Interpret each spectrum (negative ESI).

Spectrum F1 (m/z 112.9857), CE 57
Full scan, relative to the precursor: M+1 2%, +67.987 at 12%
66.336;4
68.996;100 (CF3- (loss of CO2))
78.102;3
-> [M-H]- of C2HF3O2; best candidate, uncertain: Trifluoroacetic acid, O=C(O)C(F)(F)F. Class: Carboxylic acids and derivatives. A better scan would help confirm this. RT 11.2 min.
Chance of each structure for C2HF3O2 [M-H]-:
- Trifluoroacetic acid, O=C(O)C(F)(F)F (0.64)
- 2,2-difluoro-2-hydroxyacetyl fluoride, O=C(F)C(O)(F)F (0.06)
- 3,3,4-trifluorodioxetane, FC1OOC1(F)F (0.03)
- something else (0.27)

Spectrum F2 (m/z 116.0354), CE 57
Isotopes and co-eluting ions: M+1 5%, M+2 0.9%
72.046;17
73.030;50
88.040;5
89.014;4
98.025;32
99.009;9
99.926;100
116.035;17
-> Composition C4H6NO3-; not identified further. RT 11.1 min.

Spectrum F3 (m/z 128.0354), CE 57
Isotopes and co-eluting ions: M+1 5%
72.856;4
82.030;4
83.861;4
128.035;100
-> Composition C5H6NO3-; not identified further. A better scan would help confirm this. RT 10.9 min.

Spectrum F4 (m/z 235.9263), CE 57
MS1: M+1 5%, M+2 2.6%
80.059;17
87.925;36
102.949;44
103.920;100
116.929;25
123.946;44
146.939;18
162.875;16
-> Likely inorganic or metal-containing ion. RT 10.9 min.

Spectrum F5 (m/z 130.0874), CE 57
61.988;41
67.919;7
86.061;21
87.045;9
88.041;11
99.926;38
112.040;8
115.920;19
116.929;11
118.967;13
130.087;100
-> Composition C6H12NO2-; not identified further. The spectrum may be mixed. RT 11.0 min.

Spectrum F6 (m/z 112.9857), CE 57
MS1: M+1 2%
68.996;100 (CF3- (loss of CO2))
75.650;4
77.594;5
88.270;4
90.078;4
-> Likely Trifluoroacetic acid, O=C(O)C(F)(F)F (C2HF3O2, [M-H]-). Class: Carboxylic acids and derivatives. A better scan would help confirm this. RT 11.0 min.
Chance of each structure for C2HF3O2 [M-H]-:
- Trifluoroacetic acid, O=C(O)C(F)(F)F (0.72)
- something else (0.28)

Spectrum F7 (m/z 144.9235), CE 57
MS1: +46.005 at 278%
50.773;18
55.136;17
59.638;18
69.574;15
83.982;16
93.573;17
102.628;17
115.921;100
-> Likely inorganic or metal-containing ion. A better scan would help confirm this. RT 10.9 min.

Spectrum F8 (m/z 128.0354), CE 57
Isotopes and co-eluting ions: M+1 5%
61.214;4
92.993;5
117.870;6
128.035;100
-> Composition C5H6NO3-; not identified further. A better scan would help confirm this. RT 11.1 min.

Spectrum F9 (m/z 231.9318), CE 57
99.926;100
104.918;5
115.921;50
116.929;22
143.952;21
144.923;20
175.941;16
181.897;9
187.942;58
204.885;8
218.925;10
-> Likely inorganic or metal-containing ion. RT 10.9 min.

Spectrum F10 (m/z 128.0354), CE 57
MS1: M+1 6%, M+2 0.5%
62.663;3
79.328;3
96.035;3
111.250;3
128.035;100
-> Ion formula probably C5H6NO3-. A better scan would help confirm this. RT 11.0 min.

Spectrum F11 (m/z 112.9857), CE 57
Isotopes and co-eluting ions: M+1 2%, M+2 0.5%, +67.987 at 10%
66.748;3
68.996;100 (CF3- (loss of CO2))
96.876;3
102.597;3
112.985;3 (C2F3O2- (precursor))
-> Likely Trifluoroacetic acid, O=C(O)C(F)(F)F (C2HF3O2, [M-H]-). A better scan would help confirm this. RT 11.2 min.
Chance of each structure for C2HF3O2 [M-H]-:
- Trifluoroacetic acid, O=C(O)C(F)(F)F (0.76)
- something else (0.24)

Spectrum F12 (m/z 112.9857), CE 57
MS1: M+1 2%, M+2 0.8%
65.570;3
68.996;100 (CF3- (loss of CO2))
70.015;3
96.743;4
110.763;3
112.985;7 (C2F3O2- (precursor))
-> [M-H]- of C2HF3O2; best candidate, uncertain: Trifluoroacetic acid, O=C(O)C(F)(F)F. Class: Carboxylic acids and derivatives. A better scan would help confirm this. RT 11.1 min.
Chance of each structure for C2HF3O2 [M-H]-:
- Trifluoroacetic acid, O=C(O)C(F)(F)F (0.63)
- 2,2-difluoro-2-hydroxyacetyl fluoride, O=C(F)C(O)(F)F (0.05)
- 3,3,4-trifluorodioxetane, FC1OOC1(F)F (0.03)
- something else (0.29)

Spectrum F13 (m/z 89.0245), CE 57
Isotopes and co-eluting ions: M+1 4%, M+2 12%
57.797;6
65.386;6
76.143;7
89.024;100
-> Ion formula probably C3H5O3-. A better scan would help confirm this. RT 11.2 min.

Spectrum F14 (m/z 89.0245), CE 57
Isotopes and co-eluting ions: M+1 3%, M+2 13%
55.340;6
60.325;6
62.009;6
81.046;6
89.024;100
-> Composition C3H5O3-; not identified further. A better scan would help confirm this. RT 11.1 min.

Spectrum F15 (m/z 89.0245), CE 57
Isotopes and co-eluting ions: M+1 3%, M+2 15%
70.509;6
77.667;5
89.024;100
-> Ion formula probably C3H5O3-. A better scan would help confirm this. RT 11.0 min.

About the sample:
Organism listed for the study: Eggerthella lenta
Instrument: Thermo Q Exactive HF hybrid Orbitrap
Run details: arg group: HR; strain: c; time point: TP4; chromatography: HILIC; ACQUITY UPLC BEH Amide (150 x 2.1mm,1.7um); material: Bacterial culture supernatant; sample: HR_c_TP4i_1
Project: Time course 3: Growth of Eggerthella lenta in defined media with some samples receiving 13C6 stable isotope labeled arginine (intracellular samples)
